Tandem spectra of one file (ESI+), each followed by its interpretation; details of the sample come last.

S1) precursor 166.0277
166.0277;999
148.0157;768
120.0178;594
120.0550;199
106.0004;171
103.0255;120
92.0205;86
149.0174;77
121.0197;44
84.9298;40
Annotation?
Neutral losses: H2O to 148.0157. Retention 41 s.

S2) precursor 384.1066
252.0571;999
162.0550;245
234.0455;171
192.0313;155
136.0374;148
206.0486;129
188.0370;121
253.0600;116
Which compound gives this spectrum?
Candidate ion formulas, none certain: C16H22N3O4S2+ 0.11. Retention 45 s.

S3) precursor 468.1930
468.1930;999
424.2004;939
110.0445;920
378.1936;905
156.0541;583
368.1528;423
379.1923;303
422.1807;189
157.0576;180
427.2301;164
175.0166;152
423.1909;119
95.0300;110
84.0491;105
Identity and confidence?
Neutral losses: CO2 to 424.2004. Retention 81 s.

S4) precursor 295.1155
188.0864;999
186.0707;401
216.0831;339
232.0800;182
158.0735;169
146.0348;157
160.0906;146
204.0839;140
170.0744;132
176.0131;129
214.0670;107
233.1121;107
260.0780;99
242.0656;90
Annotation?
Probably not a sample metabolite as such: calcium adduct ion, CaC13H23N2OS+. Retention 90 s.

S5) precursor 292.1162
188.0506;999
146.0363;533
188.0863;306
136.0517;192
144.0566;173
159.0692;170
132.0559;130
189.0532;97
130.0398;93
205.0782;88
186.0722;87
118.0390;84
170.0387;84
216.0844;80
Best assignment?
Fragments with one fitting formula: 130.0398 C7H4N3+. Retention 96 s.

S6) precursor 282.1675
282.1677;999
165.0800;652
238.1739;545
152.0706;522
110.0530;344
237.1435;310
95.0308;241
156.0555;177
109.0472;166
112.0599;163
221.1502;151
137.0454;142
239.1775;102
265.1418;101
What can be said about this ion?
No confident match or formula. Retention 97 s.

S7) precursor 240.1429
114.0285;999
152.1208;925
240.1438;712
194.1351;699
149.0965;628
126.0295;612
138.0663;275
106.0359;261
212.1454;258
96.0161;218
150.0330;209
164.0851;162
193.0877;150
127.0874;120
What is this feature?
Fragments with one fitting formula: 149.0965 C10H13O+, 127.0874 C6H11N2O+. Retention 100 s.

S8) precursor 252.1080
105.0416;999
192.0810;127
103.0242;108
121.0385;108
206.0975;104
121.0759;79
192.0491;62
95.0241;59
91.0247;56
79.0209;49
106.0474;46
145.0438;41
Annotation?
Fragments with one fitting formula: 121.0759 C7H9N2+, 95.0241 C4H3N2O+. Retention 105 s.

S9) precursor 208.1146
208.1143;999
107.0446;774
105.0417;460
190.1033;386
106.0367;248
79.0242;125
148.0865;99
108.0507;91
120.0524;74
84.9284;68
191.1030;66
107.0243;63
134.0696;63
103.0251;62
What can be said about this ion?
Neutral losses: H2O to 190.1033. Retention 111 s.

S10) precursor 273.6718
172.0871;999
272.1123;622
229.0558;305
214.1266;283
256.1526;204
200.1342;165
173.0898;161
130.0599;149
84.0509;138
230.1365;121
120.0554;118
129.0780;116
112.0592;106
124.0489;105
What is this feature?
No confident match or formula. Retention 116 s.

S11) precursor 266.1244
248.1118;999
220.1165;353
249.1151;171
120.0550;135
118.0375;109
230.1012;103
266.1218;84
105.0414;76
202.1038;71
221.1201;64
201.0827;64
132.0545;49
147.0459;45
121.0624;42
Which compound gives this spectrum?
Ion formula probably C10H20NO7+. Retention 122 s.
Peaks:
230.1012 = C10H16NO5+ (2 H2O lost)
248.1118 = C10H18NO6+ (H2O lost)
266.1218 = C10H20NO7+ (precursor)

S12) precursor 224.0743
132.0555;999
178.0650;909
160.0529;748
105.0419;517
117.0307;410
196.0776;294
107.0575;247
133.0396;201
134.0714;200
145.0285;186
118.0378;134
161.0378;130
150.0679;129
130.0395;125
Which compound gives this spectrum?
Not annotated. Retention 137 s.

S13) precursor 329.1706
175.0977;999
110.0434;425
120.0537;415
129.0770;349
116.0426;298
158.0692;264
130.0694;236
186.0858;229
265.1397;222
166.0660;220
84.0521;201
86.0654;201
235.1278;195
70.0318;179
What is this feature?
Fragments with one fitting formula: 166.0660 C12H8N+. Retention 141 s.

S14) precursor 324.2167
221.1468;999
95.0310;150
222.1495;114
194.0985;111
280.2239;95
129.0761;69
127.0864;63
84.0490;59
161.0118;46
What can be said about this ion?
Ion formula probably C18H30NO4+. This scan alone may not settle the call. Some main peaks are unassigned, so the spectrum may be mixed. Retention 142 s.

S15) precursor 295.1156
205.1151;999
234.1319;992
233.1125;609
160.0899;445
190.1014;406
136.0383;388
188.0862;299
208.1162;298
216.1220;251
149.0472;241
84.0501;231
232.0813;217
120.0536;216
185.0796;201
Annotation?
Unassigned. Retention 143 s.

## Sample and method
Species: Lepiota spheniscuspora
MS platform: impact HD
This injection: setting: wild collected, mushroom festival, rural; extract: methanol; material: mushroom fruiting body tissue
Title: Mount Pisgah Mushrooms 2019 Samples
Accession: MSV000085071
